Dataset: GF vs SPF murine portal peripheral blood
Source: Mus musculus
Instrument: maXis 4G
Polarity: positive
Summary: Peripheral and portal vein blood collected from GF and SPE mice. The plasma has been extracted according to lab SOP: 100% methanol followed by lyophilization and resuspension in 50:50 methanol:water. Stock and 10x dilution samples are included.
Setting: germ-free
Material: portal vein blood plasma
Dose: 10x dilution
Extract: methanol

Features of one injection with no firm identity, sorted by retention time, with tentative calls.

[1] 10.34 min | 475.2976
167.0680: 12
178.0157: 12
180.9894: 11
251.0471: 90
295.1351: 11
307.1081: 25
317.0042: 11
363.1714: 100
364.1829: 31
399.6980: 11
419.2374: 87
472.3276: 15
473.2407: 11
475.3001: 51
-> Neutral losses: C4H8 to 419.2374. Best ion formula, uncertain: C28H44O4P+. Confidence 0.76.
Structure candidates for C28H43O4P [M+H]+, most likely first: 0.21 CC(C)(C)CC(C)(C)c1ccc(OP(=O)(O)Oc2ccc(C(C)(C)CC(C)(C)C)cc2)cc1; 0.11 bis(4-tert-butylphenyl) 2-ethylhexyl phosphate, CCCCC(CC)COP(=O)(Oc1ccc(C(C)(C)C)cc1)Oc1ccc(C(C)(C)C)cc1; 0.07 bis(2,4-ditert-butylphenyl) hydrogen phosphate, CC(C)(C)c1ccc(OP(=O)(O)Oc2ccc(C(C)(C)C)cc2C(C)(C)C)c(C(C)(C)C)c1; 0.05 bis(4-octylphenyl) hydrogen phosphate, CCCCCCCCc1ccc(OP(=O)(O)Oc2ccc(CCCCCCCC)cc2)cc1; 0.56 something else

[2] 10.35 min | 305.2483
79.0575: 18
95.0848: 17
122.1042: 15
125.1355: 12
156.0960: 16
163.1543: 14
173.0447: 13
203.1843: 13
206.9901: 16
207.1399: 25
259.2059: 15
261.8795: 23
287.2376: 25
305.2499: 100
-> Fragments: 287.2376 C20H31O+, 259.2059 C18H27O+, 207.1399 C13H19O2+. Composition C20H33O2+; not identified further. Much of the strong signal is not assigned to this ion.

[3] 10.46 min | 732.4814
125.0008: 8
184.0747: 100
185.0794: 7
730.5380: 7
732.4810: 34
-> Likely the lipid PS 32:2 (C38H70NO10P, [M+H]+). This scan alone may not settle the call. Confidence 0.90.

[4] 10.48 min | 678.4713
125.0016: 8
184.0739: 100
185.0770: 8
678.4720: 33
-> Likely the lipid PC 27:1;O (C35H68NO9P, [M+H]+). Confidence 0.71.

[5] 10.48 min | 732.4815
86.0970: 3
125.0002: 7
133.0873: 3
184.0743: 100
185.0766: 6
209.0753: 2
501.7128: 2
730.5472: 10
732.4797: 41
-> Fragments: 184.0743 C5H15NO4P+, 125.0002 C2H6O4P+. Likely formula C38H70NO10P ([M+H]+, ion C38H71NO10P+). Likely class: Glycerophospholipids. Confidence 0.78.

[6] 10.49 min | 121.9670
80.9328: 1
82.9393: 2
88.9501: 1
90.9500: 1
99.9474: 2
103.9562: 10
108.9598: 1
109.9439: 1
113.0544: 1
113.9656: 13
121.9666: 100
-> Likely inorganic or metal-containing ion. Confidence 0.80.

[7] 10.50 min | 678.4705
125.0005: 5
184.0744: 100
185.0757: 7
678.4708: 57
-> Likely formula C35H68NO9P ([M+H]+, ion C35H69NO9P+). Confidence 0.79.

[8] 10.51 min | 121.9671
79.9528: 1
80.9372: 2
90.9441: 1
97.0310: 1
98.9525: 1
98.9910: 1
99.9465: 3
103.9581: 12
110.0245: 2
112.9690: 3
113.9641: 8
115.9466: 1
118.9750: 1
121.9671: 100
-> Likely inorganic or metal-containing ion. This scan alone may not settle the call. Confidence 0.78.

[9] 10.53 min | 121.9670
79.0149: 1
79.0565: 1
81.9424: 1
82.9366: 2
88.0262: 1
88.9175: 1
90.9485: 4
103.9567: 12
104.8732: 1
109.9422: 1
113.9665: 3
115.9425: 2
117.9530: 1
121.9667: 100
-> Likely inorganic or metal-containing ion. This scan alone may not settle the call. Confidence 0.78.

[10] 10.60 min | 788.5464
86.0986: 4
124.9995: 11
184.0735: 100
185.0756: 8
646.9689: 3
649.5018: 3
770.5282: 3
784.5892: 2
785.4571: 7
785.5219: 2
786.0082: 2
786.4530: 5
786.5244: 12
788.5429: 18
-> Assigned ions: 184.0735 C5H15NO4P+, 124.9995 C2H6O4P+. Likely formula C42H78NO10P ([M+H]+, ion C42H79NO10P+). Confidence 0.82.

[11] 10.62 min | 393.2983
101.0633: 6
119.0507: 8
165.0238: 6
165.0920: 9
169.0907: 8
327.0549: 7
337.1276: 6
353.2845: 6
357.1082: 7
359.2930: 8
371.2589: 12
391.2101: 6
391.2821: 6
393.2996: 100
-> Best ion formula, uncertain: C22H42NaO4+. This ion alone may not settle the call.

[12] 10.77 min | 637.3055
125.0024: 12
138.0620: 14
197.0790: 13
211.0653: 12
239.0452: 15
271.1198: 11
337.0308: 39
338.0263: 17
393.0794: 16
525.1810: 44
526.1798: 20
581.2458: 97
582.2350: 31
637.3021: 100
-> Neutral losses: C4H8 to 581.2458. No formula scored well. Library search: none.

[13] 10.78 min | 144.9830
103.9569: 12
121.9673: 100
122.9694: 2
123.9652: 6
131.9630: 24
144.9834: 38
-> Best ion formula, uncertain: C5H2N2NaS+. This spectrum alone may not be enough to confirm it. Much of the strong signal is not assigned to this ion.

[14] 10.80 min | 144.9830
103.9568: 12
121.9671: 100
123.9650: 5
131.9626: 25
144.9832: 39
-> Best ion formula, uncertain: C5H2N2NaS+. This spectrum alone may not be enough to confirm it. Much of the strong signal is not assigned to this ion.

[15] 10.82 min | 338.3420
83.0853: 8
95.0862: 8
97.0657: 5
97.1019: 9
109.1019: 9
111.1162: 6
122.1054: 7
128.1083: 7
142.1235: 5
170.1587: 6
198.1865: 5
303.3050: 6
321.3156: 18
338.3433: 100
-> Neutral losses: NH3 to 321.3156, H2O + NH3 to 303.3050. Assigned ions: 321.3156 C22H41O+, 109.1019 C8H13+, 97.1019 C7H13+. Tentatively the lipid FA 22:1 amide (C22H43NO, [M+H]+). Confidence 0.61.

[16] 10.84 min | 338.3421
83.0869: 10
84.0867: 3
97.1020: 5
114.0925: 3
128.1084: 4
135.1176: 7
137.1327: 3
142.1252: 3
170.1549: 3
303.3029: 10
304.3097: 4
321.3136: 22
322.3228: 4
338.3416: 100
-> Peaks explained: 137.1327 C10H17+, 135.1176 C10H15+, 128.1084 C7H14NO+, 114.0925 C6H12NO+, 97.1020 C7H13+, 83.0869 C6H11+. Composition C22H44NO+; not identified further.

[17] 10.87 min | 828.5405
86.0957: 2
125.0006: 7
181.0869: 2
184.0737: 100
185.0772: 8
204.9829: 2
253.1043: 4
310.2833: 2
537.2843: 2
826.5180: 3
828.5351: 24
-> Likely formula C44H78NO11P ([M+H]+, ion C44H79NO11P+). Confidence 0.72.
Structure candidates for C44H78NO11P [M+H]+, most likely first: 0.41 CCCCCC=CCC1C(=CC2OC2CCCC(=O)OC(COC(=O)CCCCCCCCCCCCCCC)COP(=O)([O-])OCC[N+](C)(C)C)C(=O)CC1O; 0.03 CCCCCCC=CCCCCCCCC(=O)OCC(COP(=O)([O-])OCC[N+](C)(C)C)OC(=O)CCCC=CCC1C(=O)CC(O)C1C=CC(O)CCCCC; 0.56 something else

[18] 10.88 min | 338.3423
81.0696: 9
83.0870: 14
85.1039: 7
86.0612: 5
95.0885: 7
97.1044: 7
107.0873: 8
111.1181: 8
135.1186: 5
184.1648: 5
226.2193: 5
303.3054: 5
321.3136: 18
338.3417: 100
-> Neutral losses: H2O + NH3 to 303.3054. Composition C22H44NO+; not identified further. This scan alone may not settle the call.

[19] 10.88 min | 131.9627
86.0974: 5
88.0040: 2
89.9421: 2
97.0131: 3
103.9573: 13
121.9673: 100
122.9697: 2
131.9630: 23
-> Likely inorganic or metal-containing ion. Confidence 0.80.

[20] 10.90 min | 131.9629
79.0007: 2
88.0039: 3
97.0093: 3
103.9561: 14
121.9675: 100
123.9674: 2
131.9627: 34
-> Likely inorganic or metal-containing ion. Confidence 0.80.

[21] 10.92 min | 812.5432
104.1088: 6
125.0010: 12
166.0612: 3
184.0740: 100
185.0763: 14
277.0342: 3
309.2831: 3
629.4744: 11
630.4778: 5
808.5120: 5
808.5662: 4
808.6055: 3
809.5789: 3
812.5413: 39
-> Likely the lipid PC 36:5;O2 (C44H78NO10P, [M+H]+). Confidence 0.75.

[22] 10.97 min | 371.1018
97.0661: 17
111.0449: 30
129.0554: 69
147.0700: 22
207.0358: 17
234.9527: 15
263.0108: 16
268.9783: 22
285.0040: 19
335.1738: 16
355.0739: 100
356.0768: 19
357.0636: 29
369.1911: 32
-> Likely siloxane background ion. This scan alone may not settle the call. Confidence 0.93.

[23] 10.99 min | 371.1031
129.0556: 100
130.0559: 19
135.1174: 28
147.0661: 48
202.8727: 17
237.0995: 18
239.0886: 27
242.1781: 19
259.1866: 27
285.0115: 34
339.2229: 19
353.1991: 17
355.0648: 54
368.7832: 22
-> Likely siloxane background ion. This scan alone may not settle the call. Confidence 0.84.

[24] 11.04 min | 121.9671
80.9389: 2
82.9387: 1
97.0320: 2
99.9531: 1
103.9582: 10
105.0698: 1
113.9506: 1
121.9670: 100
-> Likely inorganic or metal-containing ion. Confidence 0.80.

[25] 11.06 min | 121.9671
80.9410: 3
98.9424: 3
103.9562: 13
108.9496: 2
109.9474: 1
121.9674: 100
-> Likely inorganic or metal-containing ion. This scan alone may not settle the call. Confidence 0.78.

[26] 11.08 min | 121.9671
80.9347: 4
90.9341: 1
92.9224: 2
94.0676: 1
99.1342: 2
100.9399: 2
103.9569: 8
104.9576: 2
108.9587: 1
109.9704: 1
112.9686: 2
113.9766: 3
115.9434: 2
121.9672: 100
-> Likely inorganic or metal-containing ion. This scan alone may not settle the call. Confidence 0.78.

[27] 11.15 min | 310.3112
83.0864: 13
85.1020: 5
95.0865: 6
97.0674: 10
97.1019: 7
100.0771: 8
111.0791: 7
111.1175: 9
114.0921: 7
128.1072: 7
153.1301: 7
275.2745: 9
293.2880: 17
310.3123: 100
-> Neutral losses: H2O + NH3 to 275.2745. Composition C20H40NO+; not identified further.

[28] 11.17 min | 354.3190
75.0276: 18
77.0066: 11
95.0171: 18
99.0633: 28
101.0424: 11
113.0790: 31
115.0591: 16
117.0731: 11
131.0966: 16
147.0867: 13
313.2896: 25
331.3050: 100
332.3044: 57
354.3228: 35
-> No formula scored well. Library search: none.

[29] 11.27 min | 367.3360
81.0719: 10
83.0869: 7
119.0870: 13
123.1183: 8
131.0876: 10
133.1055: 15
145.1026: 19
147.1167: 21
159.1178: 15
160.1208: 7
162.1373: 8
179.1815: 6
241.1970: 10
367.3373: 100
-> Composition C27H43+; not identified further.
